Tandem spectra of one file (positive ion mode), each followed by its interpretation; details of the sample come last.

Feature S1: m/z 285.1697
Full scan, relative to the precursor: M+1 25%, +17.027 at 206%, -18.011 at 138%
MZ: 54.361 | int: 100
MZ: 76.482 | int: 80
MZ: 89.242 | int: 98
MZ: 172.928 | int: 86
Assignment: Ion formula probably C15H25O5+. This scan alone may not settle the call. Some main peaks are unassigned, so the spectrum may be mixed. It comes off at 210 s. Energy setting: 30.

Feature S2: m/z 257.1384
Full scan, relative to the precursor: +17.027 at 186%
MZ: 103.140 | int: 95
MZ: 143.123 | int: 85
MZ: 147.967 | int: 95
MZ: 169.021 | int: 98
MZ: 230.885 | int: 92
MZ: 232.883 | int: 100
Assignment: The ion is C13H21O5+. This ion alone may not settle the call. Some main peaks are unassigned, so the spectrum may be mixed. It comes off at 209 s. Energy setting: 30.

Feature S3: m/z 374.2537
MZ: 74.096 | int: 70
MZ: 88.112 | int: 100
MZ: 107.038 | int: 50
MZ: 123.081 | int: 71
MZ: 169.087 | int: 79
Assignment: Ion formula probably C19H36NO6+. This scan alone may not settle the call. Estimated probability 0.88. The spectrum may be mixed. It comes off at 210 s. Energy setting: 30.

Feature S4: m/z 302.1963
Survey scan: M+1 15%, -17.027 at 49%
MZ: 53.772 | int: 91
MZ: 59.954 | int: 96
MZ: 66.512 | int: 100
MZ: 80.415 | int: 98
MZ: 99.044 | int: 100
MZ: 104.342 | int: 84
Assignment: The ion is C15H28NO5+. This scan alone may not settle the call. Some main peaks are unassigned, so the spectrum may be mixed. It comes off at 210 s. Energy setting: 30.

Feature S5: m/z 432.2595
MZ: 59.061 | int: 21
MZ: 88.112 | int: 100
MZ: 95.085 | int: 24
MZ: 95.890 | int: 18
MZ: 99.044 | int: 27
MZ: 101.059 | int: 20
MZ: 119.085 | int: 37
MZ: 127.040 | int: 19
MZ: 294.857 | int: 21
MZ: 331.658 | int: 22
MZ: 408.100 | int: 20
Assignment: Formula candidates: C21H38NO8+ (score 0.54, explains 53%). Under C21H38NO8+: fragments: 119.085 C9H11+, 101.059 C5H9O2+, 99.044 C5H7O2+, 95.085 C7H11+. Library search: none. The spectrum may be mixed. It comes off at 210 s. Energy setting: 30.

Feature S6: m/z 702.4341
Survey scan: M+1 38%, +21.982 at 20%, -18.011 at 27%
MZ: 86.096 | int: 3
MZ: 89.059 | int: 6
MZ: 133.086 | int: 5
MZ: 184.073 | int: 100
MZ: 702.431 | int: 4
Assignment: Tentatively the lipid PS 30:3 (C36H64NO10P, [M+H]+). Estimated probability 0.54. It comes off at 208 s. Energy setting: 30.

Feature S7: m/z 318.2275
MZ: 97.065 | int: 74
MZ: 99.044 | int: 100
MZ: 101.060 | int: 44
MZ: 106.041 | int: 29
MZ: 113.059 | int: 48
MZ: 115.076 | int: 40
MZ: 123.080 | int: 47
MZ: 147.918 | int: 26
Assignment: Main product ions: 113.059 C6H9O2+, 99.044 C5H7O2+, 97.065 C6H9O+. Ion formula probably C16H32NO5+. Estimated probability 0.83. The spectrum may be mixed. It comes off at 209 s. Energy setting: 30.

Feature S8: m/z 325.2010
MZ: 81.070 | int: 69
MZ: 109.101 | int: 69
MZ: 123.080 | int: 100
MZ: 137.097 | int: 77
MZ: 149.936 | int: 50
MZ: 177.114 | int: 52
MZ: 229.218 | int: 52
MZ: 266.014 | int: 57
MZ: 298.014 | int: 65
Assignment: The ion is C18H29O5+. This scan alone may not settle the call. The spectrum may be mixed. It comes off at 209 s. Energy setting: 30.

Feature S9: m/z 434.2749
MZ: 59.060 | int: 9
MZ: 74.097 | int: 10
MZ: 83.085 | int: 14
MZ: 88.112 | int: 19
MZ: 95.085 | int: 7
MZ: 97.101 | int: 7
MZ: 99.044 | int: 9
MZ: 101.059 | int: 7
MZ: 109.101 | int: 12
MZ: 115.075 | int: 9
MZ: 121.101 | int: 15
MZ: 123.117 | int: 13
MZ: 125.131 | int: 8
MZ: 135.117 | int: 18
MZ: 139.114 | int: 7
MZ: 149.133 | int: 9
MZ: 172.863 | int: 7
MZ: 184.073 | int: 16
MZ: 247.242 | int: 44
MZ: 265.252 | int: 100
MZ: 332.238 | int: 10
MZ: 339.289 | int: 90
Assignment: Fragments with one fitting formula: 135.117 C10H15+, 121.101 C9H13+, 109.101 C8H13+, 99.044 C5H7O2+, 88.112 C5H14N+, 83.085 C6H11+, 74.097 C4H12N+, 59.060 C2H7N2+. No confident formula. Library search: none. The spectrum may be mixed. It comes off at 209 s. Energy setting: 30.

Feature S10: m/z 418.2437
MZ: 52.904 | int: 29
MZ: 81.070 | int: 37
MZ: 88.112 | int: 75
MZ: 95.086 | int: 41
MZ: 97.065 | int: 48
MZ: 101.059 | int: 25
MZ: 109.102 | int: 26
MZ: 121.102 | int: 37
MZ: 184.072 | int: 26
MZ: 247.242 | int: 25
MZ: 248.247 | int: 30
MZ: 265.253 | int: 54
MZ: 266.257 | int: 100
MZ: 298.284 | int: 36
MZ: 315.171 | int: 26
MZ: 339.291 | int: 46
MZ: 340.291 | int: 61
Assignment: Fragments with one fitting formula: 101.059 C5H9O2+, 97.065 C6H9O+, 95.086 C7H11+, 88.112 C5H14N+, 81.070 C6H9+. No confident formula. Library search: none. The spectrum may be mixed. It comes off at 210 s. Energy setting: 30.

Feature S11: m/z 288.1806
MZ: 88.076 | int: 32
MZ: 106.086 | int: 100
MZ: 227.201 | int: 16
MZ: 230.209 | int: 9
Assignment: The ion is C14H26NO5+. This scan alone may not settle the call. Estimated probability 0.92. The spectrum may be mixed. It comes off at 210 s. Energy setting: 30.

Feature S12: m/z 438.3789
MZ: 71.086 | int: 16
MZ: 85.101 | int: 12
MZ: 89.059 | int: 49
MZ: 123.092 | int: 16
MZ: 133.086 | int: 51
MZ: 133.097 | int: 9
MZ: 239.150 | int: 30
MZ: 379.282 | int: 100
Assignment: Peaks explained: 85.101 C6H13+, 71.086 C5H11+. Ion formula probably C23H52NO6+. The spectrum may be mixed. It comes off at 210 s. Energy setting: 30.

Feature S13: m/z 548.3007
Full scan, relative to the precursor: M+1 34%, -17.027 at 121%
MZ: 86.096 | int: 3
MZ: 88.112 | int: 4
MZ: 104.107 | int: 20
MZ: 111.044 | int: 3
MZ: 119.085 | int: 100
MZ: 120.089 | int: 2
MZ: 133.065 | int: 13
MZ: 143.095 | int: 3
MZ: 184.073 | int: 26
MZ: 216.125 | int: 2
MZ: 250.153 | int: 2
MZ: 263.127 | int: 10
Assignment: Main product ions: 263.127 C15H19O4+, 133.065 C9H9O+, 119.085 C9H11+. Ion formula probably C33H42NO6+. Estimated probability 0.57. It comes off at 210 s. Energy setting: 30.

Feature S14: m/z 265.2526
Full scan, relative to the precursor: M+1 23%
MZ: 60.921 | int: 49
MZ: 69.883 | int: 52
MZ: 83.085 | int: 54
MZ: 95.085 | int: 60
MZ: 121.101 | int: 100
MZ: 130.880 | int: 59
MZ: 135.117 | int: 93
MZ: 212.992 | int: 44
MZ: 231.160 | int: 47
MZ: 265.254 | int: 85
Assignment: Fragment formulas: 135.117 C10H15+, 121.101 C9H13+. Ion formula probably C18H33O+. Estimated probability 0.84. It comes off at 210 s. Energy setting: 30.
Chance of each structure for C18H32O [M+H]+: CC1C(C)(C)C2CCC3CC(C)(C)OC3C2C1(C)C 0.16 | CC1(C)CCCC2(C)C(CCCCO)C3CCC2C31 0.08 | CC(C)CCCC(C)C1CCC2C(=O)CCCC21C 0.06 | 6,10,14-trimethylpentadeca-5,9-dien-2-one, CC(=O)CCC=C(C)CCC=C(C)CCCC(C)C 0.06 | not listed 0.64

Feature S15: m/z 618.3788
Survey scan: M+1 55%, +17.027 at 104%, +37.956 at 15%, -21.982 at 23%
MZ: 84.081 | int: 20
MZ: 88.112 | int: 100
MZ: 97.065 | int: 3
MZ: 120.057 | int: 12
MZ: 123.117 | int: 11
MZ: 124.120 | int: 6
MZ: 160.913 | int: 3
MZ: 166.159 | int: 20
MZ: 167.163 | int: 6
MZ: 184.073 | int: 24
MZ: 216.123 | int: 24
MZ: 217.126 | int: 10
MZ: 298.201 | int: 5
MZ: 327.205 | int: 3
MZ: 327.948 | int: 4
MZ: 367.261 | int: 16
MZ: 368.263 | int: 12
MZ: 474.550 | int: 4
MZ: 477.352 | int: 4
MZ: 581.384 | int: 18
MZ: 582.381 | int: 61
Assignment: Fragments with one fitting formula: 123.117 C9H15+, 88.112 C5H14N+, 84.081 C5H10N+. Commonly read as 84.081 (lysine or pipecolate immonium), though other structures fit. No confident formula. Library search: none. It comes off at 209 s. Energy setting: 30.

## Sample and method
Organism: Caenorhabditis elegans
Instrument: Thermo Orbitrap ID-X Tribrid
Method: positive mode lipidomics, C18
Medium: NGM plates with OP50, 51 mM NaCl
Genotype: osm-8(dr170) mutant
Material: whole worms (day 1 adults)
Time: day 1 adult
Sample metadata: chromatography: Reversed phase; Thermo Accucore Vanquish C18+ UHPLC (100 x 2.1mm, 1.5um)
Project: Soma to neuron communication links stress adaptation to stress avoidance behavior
